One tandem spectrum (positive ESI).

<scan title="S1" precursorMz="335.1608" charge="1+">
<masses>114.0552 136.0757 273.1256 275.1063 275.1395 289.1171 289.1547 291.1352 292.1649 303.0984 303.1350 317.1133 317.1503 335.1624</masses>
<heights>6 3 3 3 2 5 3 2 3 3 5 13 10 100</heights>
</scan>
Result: Ion formula probably C17H23N2O5+. This spectrum alone may not be enough to confirm it. Confidence 0.57. Retention time: 137 s.
Peak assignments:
m/z 335.1624 C17H23N2O5+ precursor
m/z 317.1503 C17H21N2O4+ loss of H2O
m/z 303.1350 C16H19N2O4+ loss of CH4O
m/z 291.1352 C15H19N2O4+ loss of C2H4O
m/z 289.1547 C16H21N2O3+ loss of CH2O2
m/z 289.1171 C15H17N2O4+ loss of C2H6O
m/z 275.1395 C15H19N2O3+ loss of C2H4O2
m/z 136.0757 C8H10NO+
m/z 114.0552 C5H8NO2+

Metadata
Source given for the study: environmental samples
Mass spectrometer: Q Exactive
Preparation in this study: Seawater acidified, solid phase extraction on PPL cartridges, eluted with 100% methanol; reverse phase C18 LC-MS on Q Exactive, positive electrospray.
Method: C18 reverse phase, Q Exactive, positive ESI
Extract: solid phase extraction (PPL), methanol
Material: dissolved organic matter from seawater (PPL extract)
Setting: Station M
Study: Lab ETNP 2017 and 2018
